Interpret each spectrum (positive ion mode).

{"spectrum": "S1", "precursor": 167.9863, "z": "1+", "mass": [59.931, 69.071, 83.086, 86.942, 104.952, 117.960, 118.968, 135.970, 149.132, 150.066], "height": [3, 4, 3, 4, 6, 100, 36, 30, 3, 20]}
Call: Reads as inorganic or metal-containing ion. Confidence 0.80. Retention 355 s.

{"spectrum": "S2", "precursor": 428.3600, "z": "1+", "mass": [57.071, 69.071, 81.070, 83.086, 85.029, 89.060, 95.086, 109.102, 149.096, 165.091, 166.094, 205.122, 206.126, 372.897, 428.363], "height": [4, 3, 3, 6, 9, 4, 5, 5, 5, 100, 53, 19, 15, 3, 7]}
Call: Ion formula probably C29H47O2+. Likely class: Prenol lipids. What was isolated is the M+1 isotope of that ion. Confidence 0.90. Retention 356 s.

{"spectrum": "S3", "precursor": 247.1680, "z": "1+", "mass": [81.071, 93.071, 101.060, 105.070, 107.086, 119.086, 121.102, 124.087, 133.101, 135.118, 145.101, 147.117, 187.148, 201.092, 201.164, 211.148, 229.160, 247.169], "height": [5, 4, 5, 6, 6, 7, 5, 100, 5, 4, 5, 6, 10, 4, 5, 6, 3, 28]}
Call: Peaks explained: 211.148 C16H19+, 187.148 C14H19+, 119.086 C9H11+, 107.086 C8H11+. The ion is C16H23O2+. Retention 360 s.

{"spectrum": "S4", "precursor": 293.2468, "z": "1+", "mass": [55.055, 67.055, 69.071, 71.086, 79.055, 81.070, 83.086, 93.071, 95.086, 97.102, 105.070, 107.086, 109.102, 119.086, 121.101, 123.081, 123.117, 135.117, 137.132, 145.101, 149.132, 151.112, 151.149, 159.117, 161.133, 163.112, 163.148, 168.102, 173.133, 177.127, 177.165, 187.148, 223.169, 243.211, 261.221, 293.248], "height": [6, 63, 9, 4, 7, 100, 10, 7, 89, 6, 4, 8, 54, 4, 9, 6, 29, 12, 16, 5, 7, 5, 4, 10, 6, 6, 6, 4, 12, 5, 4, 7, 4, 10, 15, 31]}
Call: Neutral losses: CH4O to 261.221. Main product ions: 95.086 C7H11+, 81.070 C6H9+. A weak lead: FA 18:3 methyl ester, C19H32O2, [M+H]+. Confidence 0.58. Retention 361 s.

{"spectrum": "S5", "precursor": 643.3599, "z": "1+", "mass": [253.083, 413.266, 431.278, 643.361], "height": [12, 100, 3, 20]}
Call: Fragments: 413.266 C24H38NaO4+, 253.083 C14H14NaO3+. C38H52NaO7+; most likely C38H52O7 as [M+Na]+. No structure assigned. Confidence 0.71. Retention 361 s.

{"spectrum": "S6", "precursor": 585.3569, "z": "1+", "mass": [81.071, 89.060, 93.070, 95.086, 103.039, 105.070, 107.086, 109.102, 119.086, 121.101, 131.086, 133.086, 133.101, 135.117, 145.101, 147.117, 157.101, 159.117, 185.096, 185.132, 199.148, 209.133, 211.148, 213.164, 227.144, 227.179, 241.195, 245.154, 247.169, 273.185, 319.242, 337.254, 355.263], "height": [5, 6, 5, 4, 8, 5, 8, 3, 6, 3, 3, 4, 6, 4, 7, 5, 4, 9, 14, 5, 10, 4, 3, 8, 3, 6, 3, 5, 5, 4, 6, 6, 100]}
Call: Tentative formulas, best first: C38H49O5+ (96% of fragment height). Top candidate: [M+H]+ of C38H48O5. If C38H49O5+: peaks explained: 355.263 C24H35O2+, 213.164 C16H21+, 199.148 C15H19+, 185.096 C13H13O+, 159.117 C12H15+, 103.039 C4H7O3+. Retention 361 s.

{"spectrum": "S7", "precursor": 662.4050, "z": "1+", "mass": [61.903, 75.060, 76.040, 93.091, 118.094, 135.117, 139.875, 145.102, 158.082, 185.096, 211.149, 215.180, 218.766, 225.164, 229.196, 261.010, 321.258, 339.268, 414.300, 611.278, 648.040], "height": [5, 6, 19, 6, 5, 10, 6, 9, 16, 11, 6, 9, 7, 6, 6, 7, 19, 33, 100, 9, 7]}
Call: By mass alone: 158.082 C7H12NO3+, 135.117 C10H15+, 76.040 C2H6NO2+. Tentative formulas, best first: C40H56NO7+ (70% of fragment height). Retention 369 s.

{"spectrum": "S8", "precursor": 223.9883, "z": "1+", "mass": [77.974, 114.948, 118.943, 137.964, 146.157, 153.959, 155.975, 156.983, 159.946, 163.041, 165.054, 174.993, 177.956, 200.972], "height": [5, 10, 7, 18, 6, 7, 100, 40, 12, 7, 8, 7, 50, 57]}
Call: Reads as inorganic or metal-containing ion. Confidence 0.80. Retention 379 s.

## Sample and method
Organism: Homo sapiens
MS platform: Q Exactive
Run details: material: feces; extract: methanol-water (1:1); clinical group: rheumatoid arthritis; treatment: anti-inflammatory diet; method: C18 reverse phase, ESI positive, Q Exactive; time: visit T2
Data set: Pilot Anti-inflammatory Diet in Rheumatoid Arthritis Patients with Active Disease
